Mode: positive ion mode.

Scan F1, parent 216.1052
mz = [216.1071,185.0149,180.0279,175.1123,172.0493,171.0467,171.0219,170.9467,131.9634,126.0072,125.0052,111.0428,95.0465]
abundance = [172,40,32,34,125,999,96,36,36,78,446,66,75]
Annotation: Tentative composition C10H18NO2S+. This spectrum alone may not be enough to confirm it. Confidence 0.82. Retention 102 s.
Annotated peaks: 111.0428 C6H7O2+; 171.0467 C8H11O2S+; 216.1071 C10H18NO2S+ (precursor)

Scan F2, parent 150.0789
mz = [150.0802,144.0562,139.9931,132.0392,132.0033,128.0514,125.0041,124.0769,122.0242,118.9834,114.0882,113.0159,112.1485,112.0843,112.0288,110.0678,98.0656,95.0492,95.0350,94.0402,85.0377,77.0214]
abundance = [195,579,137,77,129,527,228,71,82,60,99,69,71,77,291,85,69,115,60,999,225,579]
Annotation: Small ions: 95.0492 C6H7O+. Retention 115 s.

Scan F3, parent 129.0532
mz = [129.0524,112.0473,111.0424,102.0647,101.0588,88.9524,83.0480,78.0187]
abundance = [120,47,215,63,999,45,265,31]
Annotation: Neutral losses: H2O to 111.0424, CO to 101.0588, CH2O2 to 83.0480. Retention 101 s.

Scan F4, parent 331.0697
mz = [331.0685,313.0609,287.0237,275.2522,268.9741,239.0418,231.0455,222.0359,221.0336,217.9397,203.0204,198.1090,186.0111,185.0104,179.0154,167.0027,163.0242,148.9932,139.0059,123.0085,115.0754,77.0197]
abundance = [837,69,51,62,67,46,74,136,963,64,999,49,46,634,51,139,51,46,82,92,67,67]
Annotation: Neutral losses: C6H10O4 to 185.0104. Small ions: 115.0754 C6H11O2+. Retention 97 s.

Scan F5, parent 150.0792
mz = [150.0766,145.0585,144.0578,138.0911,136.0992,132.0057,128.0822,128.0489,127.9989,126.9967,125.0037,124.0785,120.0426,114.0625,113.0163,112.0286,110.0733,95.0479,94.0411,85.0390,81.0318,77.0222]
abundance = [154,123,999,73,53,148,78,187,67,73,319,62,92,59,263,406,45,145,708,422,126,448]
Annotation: Small ions: 85.0390 C3H5N2O+. Retention 117 s.

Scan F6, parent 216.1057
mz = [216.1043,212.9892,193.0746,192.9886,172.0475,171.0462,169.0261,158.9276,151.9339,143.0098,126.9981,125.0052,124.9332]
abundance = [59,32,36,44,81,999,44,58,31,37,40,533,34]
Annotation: Tentative composition C10H18NO2S+. This spectrum alone may not be enough to confirm it. Confidence 0.73. Retention 94 s.
Annotated peaks: 171.0462 C8H11O2S+; 216.1043 C10H18NO2S+ (precursor)

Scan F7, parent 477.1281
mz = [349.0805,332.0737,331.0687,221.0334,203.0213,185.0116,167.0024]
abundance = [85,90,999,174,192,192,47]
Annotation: Likely metal adduct ion. Confidence 0.73. Retention 99 s.

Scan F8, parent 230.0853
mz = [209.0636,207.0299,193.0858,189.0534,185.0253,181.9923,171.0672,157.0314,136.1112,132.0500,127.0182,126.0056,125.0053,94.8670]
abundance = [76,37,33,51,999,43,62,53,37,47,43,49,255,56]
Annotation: Formula candidates: C10H16NO3S+ (score 0.36, explains 47%). Retention 88 s.

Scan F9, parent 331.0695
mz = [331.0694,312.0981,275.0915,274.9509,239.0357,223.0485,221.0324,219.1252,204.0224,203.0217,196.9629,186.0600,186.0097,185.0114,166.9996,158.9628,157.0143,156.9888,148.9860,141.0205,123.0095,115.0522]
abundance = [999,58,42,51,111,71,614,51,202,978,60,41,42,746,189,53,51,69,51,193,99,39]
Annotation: Likely metal adduct ion. Confidence 0.62. Retention 98 s.

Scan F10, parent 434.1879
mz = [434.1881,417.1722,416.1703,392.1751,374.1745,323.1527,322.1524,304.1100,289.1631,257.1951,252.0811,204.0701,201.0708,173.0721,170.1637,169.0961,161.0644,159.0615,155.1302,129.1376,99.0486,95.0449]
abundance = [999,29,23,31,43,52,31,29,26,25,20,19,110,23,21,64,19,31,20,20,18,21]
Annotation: Neutral losses: C2H2O to 392.1751. Small ions: 170.1637 C9H20N3+, 129.1376 C7H17N2+. Retention 67 s.

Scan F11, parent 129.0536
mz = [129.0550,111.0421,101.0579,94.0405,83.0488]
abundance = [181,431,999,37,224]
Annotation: Neutral losses: H2O to 111.0421, CO to 101.0579, CH2O2 to 83.0488. Retention 103 s.

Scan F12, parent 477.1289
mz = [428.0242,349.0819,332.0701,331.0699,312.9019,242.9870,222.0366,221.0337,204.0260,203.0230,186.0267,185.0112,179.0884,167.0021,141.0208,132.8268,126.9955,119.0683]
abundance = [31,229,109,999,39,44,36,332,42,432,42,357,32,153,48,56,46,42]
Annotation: Likely metal adduct ion. Confidence 0.73. Retention 96 s.

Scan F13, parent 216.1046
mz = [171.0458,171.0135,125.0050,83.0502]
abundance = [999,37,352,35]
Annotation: Tentative composition C10H18NO2S+. This spectrum alone may not be enough to confirm it. Retention 93 s.

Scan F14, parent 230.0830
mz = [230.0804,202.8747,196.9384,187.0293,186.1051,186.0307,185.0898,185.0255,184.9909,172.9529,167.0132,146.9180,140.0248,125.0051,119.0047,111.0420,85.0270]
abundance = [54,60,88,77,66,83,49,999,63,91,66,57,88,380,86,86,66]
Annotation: Tentative composition C10H16NO3S+. This spectrum alone may not be enough to confirm it. Confidence 0.53. Retention 87 s.
Annotated peaks: 125.0051 C6H5OS+; 185.0255 C8H9O3S+

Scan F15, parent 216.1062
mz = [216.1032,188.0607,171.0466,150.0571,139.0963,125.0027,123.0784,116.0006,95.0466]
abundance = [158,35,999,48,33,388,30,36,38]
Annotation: Tentative composition C10H18NO2S+. Confidence 0.83. Retention 87 s.
Annotated peaks: 150.0571 C5H12NO2S+; 171.0466 C8H11O2S+; 216.1032 C10H18NO2S+ (precursor)

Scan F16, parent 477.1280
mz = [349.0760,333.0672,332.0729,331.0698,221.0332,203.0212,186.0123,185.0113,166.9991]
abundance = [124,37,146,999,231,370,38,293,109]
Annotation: Likely metal adduct ion. Confidence 0.73. Retention 97 s.

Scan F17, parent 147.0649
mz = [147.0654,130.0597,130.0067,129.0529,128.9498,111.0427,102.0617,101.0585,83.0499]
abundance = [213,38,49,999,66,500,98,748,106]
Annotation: Ion formula C6H11O4+; adduct and structure open. Another ion of the same compound would help confirm this. Retention 104 s.

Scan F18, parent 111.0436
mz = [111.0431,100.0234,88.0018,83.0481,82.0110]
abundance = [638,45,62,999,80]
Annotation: C6H7O2+; most likely C6H6O2 as [M+H]+. No structure assigned. Confidence 0.84. Retention 105 s.
Annotated peaks: 83.0481 C5H7O+; 111.0431 C6H7O2+ (precursor)
Ranked candidates for C6H6O2 [M+H]+: 5-Methylfurfural, Cc1ccc(C=O)o1 (0.17); other (0.83)

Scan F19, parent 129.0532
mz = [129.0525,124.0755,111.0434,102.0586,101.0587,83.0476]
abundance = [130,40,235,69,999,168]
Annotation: Neutral losses: H2O to 111.0434, CO to 101.0587, CH2O2 to 83.0476. Retention 100 s.

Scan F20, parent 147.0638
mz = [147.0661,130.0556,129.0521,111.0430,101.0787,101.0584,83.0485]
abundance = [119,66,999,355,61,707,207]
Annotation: Neutral losses: H2O to 129.0521, 2 H2O to 111.0430, CH2O2 to 101.0584, CH2O2 + H2O to 83.0485. Retention 101 s.

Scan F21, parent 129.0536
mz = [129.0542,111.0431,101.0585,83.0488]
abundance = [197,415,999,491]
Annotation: C6H9O3+; most likely C6H8O3 as [M+H]+. No structure assigned. Confidence 0.90. Retention 100 s.
Annotated peaks: 83.0488 C5H7O+; 101.0585 C5H9O2+; 111.0431 C6H7O2+; 129.0542 C6H9O3+ (precursor)

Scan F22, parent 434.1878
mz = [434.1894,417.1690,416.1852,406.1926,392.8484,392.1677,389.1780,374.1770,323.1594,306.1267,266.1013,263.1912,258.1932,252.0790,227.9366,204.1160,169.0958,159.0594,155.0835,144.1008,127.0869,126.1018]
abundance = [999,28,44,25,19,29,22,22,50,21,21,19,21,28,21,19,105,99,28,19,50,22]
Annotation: Neutral losses: CO to 406.1926. Small ions: 127.0869 C6H11N2O+, 126.1018 C6H12N3+. Retention 65 s.

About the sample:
Organism or sample type: Homo sapiens
Mass spectrometer: maXis
Study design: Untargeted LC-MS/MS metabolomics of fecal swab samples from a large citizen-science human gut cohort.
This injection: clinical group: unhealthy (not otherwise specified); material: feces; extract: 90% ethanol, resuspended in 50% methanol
Title: AmericanGut3K dataset
Tags: Fecal
